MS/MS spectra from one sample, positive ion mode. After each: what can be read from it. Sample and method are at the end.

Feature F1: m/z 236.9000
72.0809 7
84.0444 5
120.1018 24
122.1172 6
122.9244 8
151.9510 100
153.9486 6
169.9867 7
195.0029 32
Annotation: No annotation. tR 0.2 min.

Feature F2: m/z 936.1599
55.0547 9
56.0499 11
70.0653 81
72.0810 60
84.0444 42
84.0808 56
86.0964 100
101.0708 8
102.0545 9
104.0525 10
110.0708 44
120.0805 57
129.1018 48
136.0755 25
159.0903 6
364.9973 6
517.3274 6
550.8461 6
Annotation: By mass alone: 136.0755 C8H10NO+, 120.0805 C8H10N+, 110.0708 C5H8N3+, 102.0545 C4H8NO2+, 101.0708 C4H9N2O+, 86.0964 C5H12N+, 84.0808 C5H10N+, 84.0444 C4H6NO+, 72.0810 C4H10N+, 70.0653 C4H8N+, 56.0499 C3H6N+, 55.0547 C4H7+. Often a marker: 136.0755 (tyrosine immonium), 120.0805 (phenylalanine immonium), 110.0708 (histidine immonium); isomers are possible. tR 4.7 min.

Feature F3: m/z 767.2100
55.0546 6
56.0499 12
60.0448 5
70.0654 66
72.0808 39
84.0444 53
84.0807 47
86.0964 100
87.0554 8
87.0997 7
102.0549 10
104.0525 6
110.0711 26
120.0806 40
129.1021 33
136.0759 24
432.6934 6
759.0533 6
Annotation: By mass alone: 136.0759 C8H10NO+, 129.1021 C6H13N2O+, 120.0806 C8H10N+, 110.0711 C5H8N3+, 102.0549 C4H8NO2+, 87.0554 C3H7N2O+, 86.0964 C5H12N+, 84.0807 C5H10N+, 84.0444 C4H6NO+, 72.0808 C4H10N+, 70.0654 C4H8N+, 60.0448 C2H6NO+, 56.0499 C3H6N+, 55.0546 C4H7+. Often a marker: 136.0759 (tyrosine immonium), 120.0806 (phenylalanine immonium), 110.0711 (histidine immonium); isomers are possible. tR 4.7 min.

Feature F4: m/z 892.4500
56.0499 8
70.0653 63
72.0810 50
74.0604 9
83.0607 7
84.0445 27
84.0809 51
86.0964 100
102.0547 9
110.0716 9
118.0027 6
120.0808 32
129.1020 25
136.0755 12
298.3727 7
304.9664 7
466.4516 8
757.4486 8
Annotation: By mass alone: 136.0755 C8H10NO+, 129.1020 C6H13N2O+, 120.0808 C8H10N+, 102.0547 C4H8NO2+, 86.0964 C5H12N+, 84.0809 C5H10N+, 84.0445 C4H6NO+, 83.0607 C4H7N2+, 74.0604 C3H8NO+, 72.0810 C4H10N+, 70.0653 C4H8N+, 56.0499 C3H6N+. Often a marker: 120.0808 (phenylalanine immonium), 86.0964 (leucine or isoleucine immonium), 84.0809 (lysine or pipecolate immonium); isomers are possible. tR 5.2 min.

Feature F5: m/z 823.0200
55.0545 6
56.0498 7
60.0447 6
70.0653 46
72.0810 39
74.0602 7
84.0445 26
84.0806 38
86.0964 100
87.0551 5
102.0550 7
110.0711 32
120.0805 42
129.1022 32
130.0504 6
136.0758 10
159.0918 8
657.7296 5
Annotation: By mass alone: 159.0918 C10H11N2+, 136.0758 C8H10NO+, 130.0504 C5H8NO3+, 129.1022 C6H13N2O+, 120.0805 C8H10N+, 110.0711 C5H8N3+, 102.0550 C4H8NO2+, 87.0551 C3H7N2O+, 86.0964 C5H12N+, 84.0806 C5H10N+, 84.0445 C4H6NO+, 74.0602 C3H8NO+, 72.0810 C4H10N+, 70.0653 C4H8N+, 60.0447 C2H6NO+, 56.0498 C3H6N+, 55.0545 C4H7+. Often a marker: 120.0805 (phenylalanine immonium), 110.0711 (histidine immonium), 86.0964 (leucine or isoleucine immonium); isomers are possible. tR 5.3 min.

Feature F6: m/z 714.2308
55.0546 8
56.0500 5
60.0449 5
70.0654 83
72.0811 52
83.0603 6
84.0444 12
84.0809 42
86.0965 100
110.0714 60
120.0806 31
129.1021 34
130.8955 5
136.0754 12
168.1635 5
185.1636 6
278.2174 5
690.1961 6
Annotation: Formula candidates: C26H36N9O15+ (91% of fragment height). By mass alone: 136.0754 C8H10NO+, 129.1021 C6H13N2O+, 120.0806 C8H10N+, 110.0714 C5H8N3+, 86.0965 C5H12N+, 84.0809 C5H10N+, 84.0444 C4H6NO+, 83.0603 C4H7N2+, 72.0811 C4H10N+, 70.0654 C4H8N+, 56.0500 C3H6N+, 55.0546 C4H7+. Often a marker: 120.0806 (phenylalanine immonium), 110.0714 (histidine immonium), 86.0965 (leucine or isoleucine immonium); isomers are possible. tR 12.0 min.

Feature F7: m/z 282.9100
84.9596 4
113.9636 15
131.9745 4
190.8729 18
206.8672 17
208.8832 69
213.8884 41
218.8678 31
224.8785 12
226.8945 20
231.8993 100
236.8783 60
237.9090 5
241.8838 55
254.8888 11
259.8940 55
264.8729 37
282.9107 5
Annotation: Likely inorganic or metal-containing ion. Estimated probability 0.80. tR 12.0 min.

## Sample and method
Organism: Mus musculus
Acquired on: Q Exactive
Preparation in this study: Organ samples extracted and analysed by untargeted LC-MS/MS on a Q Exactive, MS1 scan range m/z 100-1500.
Sex: female
Title: ABX 3D Mouse Plates 22-28
